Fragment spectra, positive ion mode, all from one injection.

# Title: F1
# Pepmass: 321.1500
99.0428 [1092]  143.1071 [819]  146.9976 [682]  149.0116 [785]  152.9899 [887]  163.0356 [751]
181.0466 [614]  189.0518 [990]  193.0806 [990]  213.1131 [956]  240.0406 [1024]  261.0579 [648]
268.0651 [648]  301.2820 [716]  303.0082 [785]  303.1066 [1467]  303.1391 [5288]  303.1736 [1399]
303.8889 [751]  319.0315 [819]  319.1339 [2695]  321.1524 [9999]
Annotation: Precursor loses H2O to 303.1391. Low-mass fragments fit 143.1071 C8H15O2+. RT 1.2 min.

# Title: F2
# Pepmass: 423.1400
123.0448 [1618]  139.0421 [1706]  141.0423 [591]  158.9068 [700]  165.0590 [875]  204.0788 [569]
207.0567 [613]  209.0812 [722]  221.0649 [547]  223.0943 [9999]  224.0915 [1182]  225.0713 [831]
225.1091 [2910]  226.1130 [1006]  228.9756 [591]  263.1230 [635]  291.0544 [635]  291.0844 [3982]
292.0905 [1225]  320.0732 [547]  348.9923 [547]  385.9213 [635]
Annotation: Ion formula probably C22H24NaO7+. A better scan would help confirm this. RT 1.4 min.
Peaks:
291.0844 C13H16NaO6+
225.1091 C10H18NaO4+
223.0943 C10H16NaO4+
221.0649 C8H13O7+
209.0812 C11H13O4+
123.0448 C7H7O2+

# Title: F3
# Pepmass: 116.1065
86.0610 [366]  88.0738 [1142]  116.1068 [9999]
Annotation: Ion formula C6H14NO+; adduct and structure open. A better scan would help confirm this. RT 2.2 min.

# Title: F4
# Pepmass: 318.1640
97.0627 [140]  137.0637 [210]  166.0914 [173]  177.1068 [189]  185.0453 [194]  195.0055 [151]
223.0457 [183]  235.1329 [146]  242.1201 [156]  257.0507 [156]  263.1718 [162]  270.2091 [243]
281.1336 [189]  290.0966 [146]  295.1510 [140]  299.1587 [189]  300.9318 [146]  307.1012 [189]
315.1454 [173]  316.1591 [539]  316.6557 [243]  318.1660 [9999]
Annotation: Unassigned. RT 2.8 min.

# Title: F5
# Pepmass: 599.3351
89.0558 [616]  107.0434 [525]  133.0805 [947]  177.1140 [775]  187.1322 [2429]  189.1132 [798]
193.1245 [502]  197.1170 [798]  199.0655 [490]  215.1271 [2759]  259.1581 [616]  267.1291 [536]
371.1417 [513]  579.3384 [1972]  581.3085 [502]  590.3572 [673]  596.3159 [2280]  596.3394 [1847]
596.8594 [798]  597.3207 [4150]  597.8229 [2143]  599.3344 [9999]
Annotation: No annotation. RT 4.5 min.

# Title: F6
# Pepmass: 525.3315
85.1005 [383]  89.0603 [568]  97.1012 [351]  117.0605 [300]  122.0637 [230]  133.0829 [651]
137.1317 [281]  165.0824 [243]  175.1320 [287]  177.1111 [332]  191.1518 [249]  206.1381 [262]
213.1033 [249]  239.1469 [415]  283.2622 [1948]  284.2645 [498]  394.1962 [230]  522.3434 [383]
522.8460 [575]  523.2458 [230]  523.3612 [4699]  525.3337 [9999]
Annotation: Low-mass fragments fit 137.1317 C10H17+, 97.1012 C7H13+, 89.0603 C4H9O2+, 85.1005 C6H13+. RT 7.2 min.

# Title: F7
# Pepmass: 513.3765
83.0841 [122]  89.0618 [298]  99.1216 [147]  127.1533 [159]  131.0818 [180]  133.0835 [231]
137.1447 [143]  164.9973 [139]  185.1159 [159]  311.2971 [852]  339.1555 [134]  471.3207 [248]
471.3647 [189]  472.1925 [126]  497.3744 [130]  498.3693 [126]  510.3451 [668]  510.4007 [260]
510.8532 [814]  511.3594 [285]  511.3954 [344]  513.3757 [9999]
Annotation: Precursor loses C2H2O to 471.3647. Low-mass fragments fit 131.0818 C5H11N2O2+. RT 7.7 min.

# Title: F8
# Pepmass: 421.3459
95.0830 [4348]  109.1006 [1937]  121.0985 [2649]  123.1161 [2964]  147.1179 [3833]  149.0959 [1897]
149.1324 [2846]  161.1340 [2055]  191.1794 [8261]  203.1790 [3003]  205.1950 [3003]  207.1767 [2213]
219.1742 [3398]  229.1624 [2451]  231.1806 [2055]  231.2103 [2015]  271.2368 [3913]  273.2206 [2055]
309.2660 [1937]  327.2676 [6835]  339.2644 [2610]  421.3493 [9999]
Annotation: Low-mass fragments fit 149.1324 C11H17+, 149.0959 C10H13O+, 123.1161 C9H15+, 109.1006 C8H13+. RT 8.1 min.

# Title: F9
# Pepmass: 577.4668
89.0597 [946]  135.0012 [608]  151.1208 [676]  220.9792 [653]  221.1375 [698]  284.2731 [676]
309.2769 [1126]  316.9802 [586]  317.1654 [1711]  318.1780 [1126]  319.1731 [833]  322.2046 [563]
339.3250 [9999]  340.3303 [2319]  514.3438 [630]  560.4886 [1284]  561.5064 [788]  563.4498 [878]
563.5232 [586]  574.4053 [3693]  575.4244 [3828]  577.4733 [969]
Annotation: Ion formula probably C32H65O8+. RT 8.5 min.

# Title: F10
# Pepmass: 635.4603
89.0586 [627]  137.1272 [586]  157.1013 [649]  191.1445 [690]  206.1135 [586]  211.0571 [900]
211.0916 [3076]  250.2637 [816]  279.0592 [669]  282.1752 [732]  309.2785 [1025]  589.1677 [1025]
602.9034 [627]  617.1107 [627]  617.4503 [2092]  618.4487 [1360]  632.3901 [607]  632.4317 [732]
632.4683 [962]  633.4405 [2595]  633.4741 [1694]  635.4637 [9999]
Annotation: Precursor loses H2O to 617.4503. Low-mass fragments fit 157.1013 C12H13+. RT 8.8 min.

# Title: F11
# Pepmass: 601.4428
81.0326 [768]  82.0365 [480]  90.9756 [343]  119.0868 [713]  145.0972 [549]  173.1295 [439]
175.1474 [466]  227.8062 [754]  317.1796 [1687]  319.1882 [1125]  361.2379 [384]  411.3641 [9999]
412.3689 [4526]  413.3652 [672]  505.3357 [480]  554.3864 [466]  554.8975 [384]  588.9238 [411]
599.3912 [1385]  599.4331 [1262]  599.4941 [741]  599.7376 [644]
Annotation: Ion formula probably C37H61O6+. A better scan would help confirm this. RT 9.0 min.

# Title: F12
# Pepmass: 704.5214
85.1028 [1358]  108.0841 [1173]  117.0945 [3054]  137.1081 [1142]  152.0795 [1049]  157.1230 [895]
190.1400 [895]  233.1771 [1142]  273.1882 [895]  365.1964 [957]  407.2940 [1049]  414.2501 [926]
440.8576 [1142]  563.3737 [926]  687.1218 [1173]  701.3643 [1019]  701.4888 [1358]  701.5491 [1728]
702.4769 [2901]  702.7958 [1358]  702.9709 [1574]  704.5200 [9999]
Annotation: Ion formula probably C38H75NO8P+. RT 9.7 min.
